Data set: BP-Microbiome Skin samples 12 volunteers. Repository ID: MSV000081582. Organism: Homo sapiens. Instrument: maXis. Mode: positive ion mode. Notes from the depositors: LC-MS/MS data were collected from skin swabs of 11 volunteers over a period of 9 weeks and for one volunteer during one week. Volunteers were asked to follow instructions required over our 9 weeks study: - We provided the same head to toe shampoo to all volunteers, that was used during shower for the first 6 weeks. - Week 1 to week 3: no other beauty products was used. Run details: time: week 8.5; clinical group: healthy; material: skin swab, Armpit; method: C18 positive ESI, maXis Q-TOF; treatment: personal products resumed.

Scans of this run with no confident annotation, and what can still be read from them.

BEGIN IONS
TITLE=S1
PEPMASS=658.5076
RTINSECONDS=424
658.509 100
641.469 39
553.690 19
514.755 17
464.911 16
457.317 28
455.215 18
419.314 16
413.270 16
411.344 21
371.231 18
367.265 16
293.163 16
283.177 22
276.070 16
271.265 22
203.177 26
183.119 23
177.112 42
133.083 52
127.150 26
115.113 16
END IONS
Ion formula probably C33H72NO11+. A better scan would help confirm this. Some main peaks are unassigned, so the spectrum may be mixed.

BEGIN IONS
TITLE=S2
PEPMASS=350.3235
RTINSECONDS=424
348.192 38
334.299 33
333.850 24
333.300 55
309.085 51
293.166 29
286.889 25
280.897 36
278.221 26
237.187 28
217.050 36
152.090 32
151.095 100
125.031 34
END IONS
Ion formula probably C19H44NO4+. A better scan would help confirm this. Some main peaks are unassigned, so the spectrum may be mixed.

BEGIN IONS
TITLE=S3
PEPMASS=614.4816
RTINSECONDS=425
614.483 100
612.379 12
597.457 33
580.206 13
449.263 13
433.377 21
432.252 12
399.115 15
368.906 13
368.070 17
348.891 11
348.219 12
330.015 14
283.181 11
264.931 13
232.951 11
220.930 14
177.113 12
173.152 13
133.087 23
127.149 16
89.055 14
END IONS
Ion formula C31H68NO10+; adduct and structure open. A better scan would help confirm this.

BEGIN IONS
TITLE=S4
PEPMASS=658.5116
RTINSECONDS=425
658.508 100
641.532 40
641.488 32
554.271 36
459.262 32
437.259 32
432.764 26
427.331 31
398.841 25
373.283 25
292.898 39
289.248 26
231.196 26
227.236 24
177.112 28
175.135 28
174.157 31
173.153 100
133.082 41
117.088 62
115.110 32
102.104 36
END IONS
Ion formula probably C33H72NO11+. A better scan would help confirm this. Some main peaks are unassigned, so the spectrum may be mixed.

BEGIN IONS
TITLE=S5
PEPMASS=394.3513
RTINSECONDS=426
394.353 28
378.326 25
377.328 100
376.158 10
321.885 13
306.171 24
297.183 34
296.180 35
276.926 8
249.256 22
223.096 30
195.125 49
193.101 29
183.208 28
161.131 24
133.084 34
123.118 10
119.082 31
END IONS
Ion formula C21H48NO5+; adduct and structure open. A better scan would help confirm this. Some main peaks are unassigned, so the spectrum may be mixed.

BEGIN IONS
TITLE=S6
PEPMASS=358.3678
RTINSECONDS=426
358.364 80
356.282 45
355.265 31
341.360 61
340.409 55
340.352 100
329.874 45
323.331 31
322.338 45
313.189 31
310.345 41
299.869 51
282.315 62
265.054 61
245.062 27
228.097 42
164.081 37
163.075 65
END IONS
Ion formula probably C22H48NO2+.

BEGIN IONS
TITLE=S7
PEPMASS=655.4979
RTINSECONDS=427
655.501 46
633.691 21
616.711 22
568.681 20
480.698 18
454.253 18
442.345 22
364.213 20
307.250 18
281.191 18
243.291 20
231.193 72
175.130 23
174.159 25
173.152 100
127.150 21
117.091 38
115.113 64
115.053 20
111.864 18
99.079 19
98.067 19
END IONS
Ion formula C34H71O11+; adduct and structure open. A better scan would help confirm this. Some main peaks are unassigned, so the spectrum may be mixed.

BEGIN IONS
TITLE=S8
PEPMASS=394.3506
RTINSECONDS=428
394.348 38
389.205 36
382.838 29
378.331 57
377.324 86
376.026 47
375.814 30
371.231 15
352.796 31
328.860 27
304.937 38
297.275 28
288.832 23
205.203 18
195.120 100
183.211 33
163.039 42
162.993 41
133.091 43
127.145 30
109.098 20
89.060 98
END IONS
Ion formula C21H48NO5+; adduct and structure open. A better scan would help confirm this. Some main peaks are unassigned, so the spectrum may be mixed.

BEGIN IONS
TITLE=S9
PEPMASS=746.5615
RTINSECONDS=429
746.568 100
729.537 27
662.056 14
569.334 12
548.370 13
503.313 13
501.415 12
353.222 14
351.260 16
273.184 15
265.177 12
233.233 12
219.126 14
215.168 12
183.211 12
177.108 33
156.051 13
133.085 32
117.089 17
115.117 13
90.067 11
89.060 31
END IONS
Ion formula probably C37H80NO13+.

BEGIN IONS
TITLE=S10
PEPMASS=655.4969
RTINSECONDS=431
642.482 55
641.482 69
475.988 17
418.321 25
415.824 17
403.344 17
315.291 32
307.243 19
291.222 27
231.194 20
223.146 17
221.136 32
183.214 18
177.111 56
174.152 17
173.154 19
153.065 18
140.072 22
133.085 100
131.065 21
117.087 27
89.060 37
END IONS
Ion formula probably C34H71O11+. Some main peaks are unassigned, so the spectrum may be mixed.

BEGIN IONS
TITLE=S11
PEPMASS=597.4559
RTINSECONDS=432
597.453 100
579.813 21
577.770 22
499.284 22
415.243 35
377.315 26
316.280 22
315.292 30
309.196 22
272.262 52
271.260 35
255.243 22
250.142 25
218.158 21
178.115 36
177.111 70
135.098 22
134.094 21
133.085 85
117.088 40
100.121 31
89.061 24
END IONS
Ion formula probably C31H65O10+. A better scan would help confirm this. Some main peaks are unassigned, so the spectrum may be mixed.

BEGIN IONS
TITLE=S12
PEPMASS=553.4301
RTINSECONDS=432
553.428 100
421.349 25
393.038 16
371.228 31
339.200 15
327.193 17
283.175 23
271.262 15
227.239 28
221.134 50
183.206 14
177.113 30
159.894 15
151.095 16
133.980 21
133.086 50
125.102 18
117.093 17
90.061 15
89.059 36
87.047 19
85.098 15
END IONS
Ion formula probably C29H61O9+. A better scan would help confirm this.

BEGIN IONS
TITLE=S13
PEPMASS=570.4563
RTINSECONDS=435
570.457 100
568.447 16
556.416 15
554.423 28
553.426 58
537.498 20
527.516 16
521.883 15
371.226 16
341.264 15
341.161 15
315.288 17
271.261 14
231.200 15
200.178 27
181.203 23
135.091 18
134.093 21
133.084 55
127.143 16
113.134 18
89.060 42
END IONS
Ion formula C29H64NO9+; adduct and structure open. A better scan would help confirm this.

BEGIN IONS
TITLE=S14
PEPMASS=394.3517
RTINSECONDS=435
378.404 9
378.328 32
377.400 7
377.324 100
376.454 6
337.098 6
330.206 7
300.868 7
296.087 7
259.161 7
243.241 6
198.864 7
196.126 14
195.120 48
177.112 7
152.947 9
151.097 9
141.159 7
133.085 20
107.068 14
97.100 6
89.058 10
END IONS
Ion formula probably C21H48NO5+. Likely class: Organooxygen compounds. A better scan would help confirm this.
Peaks:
97.100 C7H13+
151.097 C6H15O4+
377.324 C21H45O5+

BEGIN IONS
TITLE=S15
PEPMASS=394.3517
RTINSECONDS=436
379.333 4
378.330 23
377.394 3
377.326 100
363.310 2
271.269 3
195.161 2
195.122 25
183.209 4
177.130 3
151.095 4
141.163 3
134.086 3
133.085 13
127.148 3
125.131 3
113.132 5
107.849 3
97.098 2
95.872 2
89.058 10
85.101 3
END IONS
Likely formula C21H44O5 ([M+NH4]+, ion C21H48NO5+). Likely class: Organooxygen compounds.
Peaks:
113.132 C8H17+
151.095 C6H15O4+
183.209 C13H27+
195.122 C8H19O5+
377.326 C21H45O5+
Chance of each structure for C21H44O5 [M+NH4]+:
0.24 2-[2-[2-(2-tridecoxyethoxy)ethoxy]ethoxy]ethanol, CCCCCCCCCCCCCOCCOCCOCCOCCO
0.03 2-[2-[2-[2-(11-methyldodecoxy)ethoxy]ethoxy]ethoxy]ethanol, CC(C)CCCCCCCCCCOCCOCCOCCOCCO
0.73 none of these

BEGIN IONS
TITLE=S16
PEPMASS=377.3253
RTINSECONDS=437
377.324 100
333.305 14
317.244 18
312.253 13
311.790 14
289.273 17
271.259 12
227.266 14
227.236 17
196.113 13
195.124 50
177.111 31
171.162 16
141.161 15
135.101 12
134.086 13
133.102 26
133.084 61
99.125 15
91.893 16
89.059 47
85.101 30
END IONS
Ion formula C21H45O5+; adduct and structure open. A better scan would help confirm this.

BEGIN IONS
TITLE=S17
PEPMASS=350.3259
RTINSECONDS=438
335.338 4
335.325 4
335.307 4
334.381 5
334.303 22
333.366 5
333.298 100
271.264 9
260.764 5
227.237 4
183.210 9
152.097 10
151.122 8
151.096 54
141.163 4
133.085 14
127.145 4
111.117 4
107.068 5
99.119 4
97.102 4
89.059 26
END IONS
Ion formula probably C19H44NO4+. A better scan would help confirm this.
Peaks:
97.102 C7H13+
141.163 C10H21+
151.096 C6H15O4+
183.210 C13H27+
271.264 C17H35O2+
333.298 C19H41O4+
Chance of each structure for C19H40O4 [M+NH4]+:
0.28 2-[2-(2-tridecoxyethoxy)ethoxy]ethanol, CCCCCCCCCCCCCOCCOCCOCCO
0.04 2-[2-(2-tridecan-2-yloxyethoxy)ethoxy]ethanol, CCCCCCCCCCCC(C)OCCOCCOCCO
0.68 none of these

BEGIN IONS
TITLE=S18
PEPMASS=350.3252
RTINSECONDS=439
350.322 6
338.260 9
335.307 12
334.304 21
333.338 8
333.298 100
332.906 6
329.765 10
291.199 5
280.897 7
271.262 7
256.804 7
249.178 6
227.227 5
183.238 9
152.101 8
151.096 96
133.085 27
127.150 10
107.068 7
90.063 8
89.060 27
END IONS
[M+NH4]+ of C19H40O4; a weak lead is 2-[2-(2-tridecoxyethoxy)ethoxy]ethanol, CCCCCCCCCCCCCOCCOCCOCCO or something close to it. A better scan would help confirm this.
Peaks:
151.096 C6H15O4+
271.262 C17H35O2+
333.298 C19H41O4+
350.322 C19H44NO4+ precursor
Chance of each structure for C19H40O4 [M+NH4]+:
0.64 2-[2-(2-tridecoxyethoxy)ethoxy]ethanol, CCCCCCCCCCCCCOCCOCCOCCO
0.36 none of these

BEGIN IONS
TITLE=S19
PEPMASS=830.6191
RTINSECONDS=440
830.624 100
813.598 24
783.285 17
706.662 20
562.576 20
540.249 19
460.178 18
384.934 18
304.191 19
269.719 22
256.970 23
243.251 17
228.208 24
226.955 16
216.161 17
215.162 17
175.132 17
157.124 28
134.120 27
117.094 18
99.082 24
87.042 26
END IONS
Ion formula probably C42H88NO14+. The call may need more than this one scan.

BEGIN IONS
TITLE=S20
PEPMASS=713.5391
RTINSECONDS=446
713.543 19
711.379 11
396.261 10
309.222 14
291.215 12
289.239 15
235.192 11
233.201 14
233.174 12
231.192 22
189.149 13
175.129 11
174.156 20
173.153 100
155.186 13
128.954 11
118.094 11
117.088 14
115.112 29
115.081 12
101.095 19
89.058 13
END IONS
Ion formula probably C37H77O12+.
Peaks:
89.058 C4H9O2+
101.095 C6H13O+
115.112 C7H15O+
173.153 C10H21O2+
189.149 C10H21O3+
233.174 C12H25O4+
289.239 C16H33O4+
291.215 C15H31O5+
309.222 C22H29O+
713.543 C37H77O12+ precursor
Chance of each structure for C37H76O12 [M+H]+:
0.20 CCCCOCC(C)OCC(C)OCC(C)OCC(C)OCC(C)OCC(C)OCC(C)OCC(C)OCC(C)OCC(C)OCC(C)O
0.13 CCCCOCCCOCCCOCCCOCCCOCCCOCCCOCCCOCCCOCCCOCCCOCCCO
0.09 CCCCOC(C)COC(C)COC(C)COC(C)COC(C)COC(C)COC(C)COC(C)COC(C)COC(C)COC(C)CO
0.58 none of these

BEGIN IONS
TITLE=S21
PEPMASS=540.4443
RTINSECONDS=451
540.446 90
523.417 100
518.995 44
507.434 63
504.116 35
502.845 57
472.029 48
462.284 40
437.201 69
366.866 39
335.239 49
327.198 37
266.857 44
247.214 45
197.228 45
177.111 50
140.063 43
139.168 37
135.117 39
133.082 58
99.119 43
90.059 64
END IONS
Ion formula probably C28H62NO8+. A better scan would help confirm this. Some main peaks are unassigned, so the spectrum may be mixed.

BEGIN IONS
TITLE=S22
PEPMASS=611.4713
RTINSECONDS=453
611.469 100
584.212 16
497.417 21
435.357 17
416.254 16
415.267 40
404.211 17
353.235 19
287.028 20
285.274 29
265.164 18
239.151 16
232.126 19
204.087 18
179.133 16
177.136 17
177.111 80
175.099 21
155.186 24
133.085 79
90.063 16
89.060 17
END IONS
Ion formula probably C32H67O10+. A better scan would help confirm this. Some main peaks are unassigned, so the spectrum may be mixed.
